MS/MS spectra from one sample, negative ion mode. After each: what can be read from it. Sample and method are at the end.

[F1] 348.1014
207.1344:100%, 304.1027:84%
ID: Best ion formula, uncertain: C16H18N3O4S-. This scan alone may not settle the call. Some main peaks are unassigned, so the spectrum may be mixed. Eluted at 1822 s. Energy setting: 35.

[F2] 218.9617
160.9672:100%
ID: Composition C8H5Cl2O3-; not identified further. This scan alone may not settle the call. Some main peaks are unassigned, so the spectrum may be mixed. Eluted at 1822 s. Energy setting: 35.

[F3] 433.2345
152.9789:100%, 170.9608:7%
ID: Best ion formula, uncertain: C21H38O7P-. This scan alone may not settle the call. Some main peaks are unassigned, so the spectrum may be mixed. Eluted at 1823 s. Energy setting: 35.

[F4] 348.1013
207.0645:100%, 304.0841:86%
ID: Tentatively Ampicillin, CC1(C)SC2C(NC(=O)C(N)c3ccccc3)C(=O)N2C1C(=O)O or a related isomer (C16H19N3O4S, [M-H]-). This scan alone may not settle the call. (p = 0.68). Eluted at 1824 s. Energy setting: 35.
Candidates for C16H19N3O4S [M-H]-, with the chance of each: Ampicillin, CC1(C)SC2C(NC(=O)C(N)c3ccccc3)C(=O)N2C1C(=O)O, p=0.68; Penicillin T, CC1(C)SC2C(NC(=O)Cc3ccc(N)cc3)C(=O)N2C1C(=O)O, p=0.03; not listed, p=0.29

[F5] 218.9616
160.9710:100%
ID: Best ion formula, uncertain: C8H5Cl2O3-. Some main peaks are unassigned, so the spectrum may be mixed. Eluted at 1824 s. Energy setting: 35.

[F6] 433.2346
153.0184:100% "C7H5O4-", 171.0409:8%
ID: Tentatively the lipid LPA 18:2 (C21H39O7P, [M-H]-). This scan alone may not settle the call. (p = 0.67). Eluted at 1825 s. Energy setting: 35.

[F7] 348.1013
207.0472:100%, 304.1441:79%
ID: Tentatively Ampicillin, CC1(C)SC2C(NC(=O)C(N)c3ccccc3)C(=O)N2C1C(=O)O or a related isomer (C16H19N3O4S, [M-H]-). This scan alone may not settle the call. (p = 0.68). Eluted at 1825 s. Energy setting: 35.
Candidates for C16H19N3O4S [M-H]-, with the chance of each: Ampicillin, CC1(C)SC2C(NC(=O)C(N)c3ccccc3)C(=O)N2C1C(=O)O, p=0.68; Penicillin T, CC1(C)SC2C(NC(=O)Cc3ccc(N)cc3)C(=O)N2C1C(=O)O, p=0.03; not listed, p=0.29

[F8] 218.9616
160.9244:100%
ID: Best ion formula, uncertain: C8H5Cl2O3-. This scan alone may not settle the call. Some main peaks are unassigned, so the spectrum may be mixed. Eluted at 1826 s. Energy setting: 35.

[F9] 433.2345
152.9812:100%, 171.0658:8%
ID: Best ion formula, uncertain: C21H38O7P-. This scan alone may not settle the call. Some main peaks are unassigned, so the spectrum may be mixed. Eluted at 1827 s. Energy setting: 35.

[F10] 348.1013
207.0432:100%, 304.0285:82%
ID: Tentatively Ampicillin, CC1(C)SC2C(NC(=O)C(N)c3ccccc3)C(=O)N2C1C(=O)O or a related isomer (C16H19N3O4S, [M-H]-). This scan alone may not settle the call. (p = 0.68). Eluted at 1827 s. Energy setting: 35.
Candidates for C16H19N3O4S [M-H]-, with the chance of each: Ampicillin, CC1(C)SC2C(NC(=O)C(N)c3ccccc3)C(=O)N2C1C(=O)O, p=0.68; Penicillin T, CC1(C)SC2C(NC(=O)Cc3ccc(N)cc3)C(=O)N2C1C(=O)O, p=0.03; not listed, p=0.29

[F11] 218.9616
160.9580:100% "C6H3Cl2O-"
ID: Tentatively 2,4-Dichlorophenoxyacetic acid, O=C(O)COc1ccc(Cl)cc1Cl or a related isomer (C8H6Cl2O3, [M-H]-). Class: Benzene and substituted derivatives. (p = 0.66). Eluted at 1827 s. Energy setting: 35.
Candidates for C8H6Cl2O3 [M-H]-, with the chance of each: 2,4-Dichlorophenoxyacetic acid, O=C(O)COc1ccc(Cl)cc1Cl, p=0.33; 3,4-dichlorophenoxyacetic acid, O=C(O)COc1ccc(Cl)c(Cl)c1, p=0.04; not listed, p=0.63

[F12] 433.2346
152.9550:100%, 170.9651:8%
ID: Best ion formula, uncertain: C21H38O7P-. This scan alone may not settle the call. Some main peaks are unassigned, so the spectrum may be mixed. Eluted at 1828 s. Energy setting: 35.

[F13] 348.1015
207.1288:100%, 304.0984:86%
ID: Best ion formula, uncertain: C16H18N3O4S-. This scan alone may not settle the call. Some main peaks are unassigned, so the spectrum may be mixed. Eluted at 1829 s. Energy setting: 35.

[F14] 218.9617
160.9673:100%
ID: Best ion formula, uncertain: C8H5Cl2O3-. Some main peaks are unassigned, so the spectrum may be mixed. Eluted at 1829 s. Energy setting: 35.

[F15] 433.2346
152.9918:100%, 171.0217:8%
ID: Best ion formula, uncertain: C21H38O7P-. Some main peaks are unassigned, so the spectrum may be mixed. Eluted at 1830 s. Energy setting: 35.

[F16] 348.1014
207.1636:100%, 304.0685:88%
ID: Best ion formula, uncertain: C16H18N3O4S-. This scan alone may not settle the call. Some main peaks are unassigned, so the spectrum may be mixed. Eluted at 1831 s. Energy setting: 35.

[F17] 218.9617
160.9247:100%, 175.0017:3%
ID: Best ion formula, uncertain: C8H5Cl2O3-. This scan alone may not settle the call. Some main peaks are unassigned, so the spectrum may be mixed. Eluted at 1831 s. Energy setting: 35.

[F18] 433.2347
152.9579:100% "C2H2O6P-", 170.9935:7%
ID: Tentatively the lipid LPA 18:2 (C21H39O7P, [M-H]-). This scan alone may not settle the call. (p = 0.67). Eluted at 1832 s. Energy setting: 35.

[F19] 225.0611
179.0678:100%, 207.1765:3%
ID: Best ion formula, uncertain: C7H13O8-. This scan alone may not settle the call. Some main peaks are unassigned, so the spectrum may be mixed. Eluted at 1832 s. Energy setting: 35.

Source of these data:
Listed for the study as a whole: Jatropha curcas, blank sample
MS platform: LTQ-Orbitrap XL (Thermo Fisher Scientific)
Sample: tissue: fruit; organism: Jatropha curcas; dev stage: stage 2
Study: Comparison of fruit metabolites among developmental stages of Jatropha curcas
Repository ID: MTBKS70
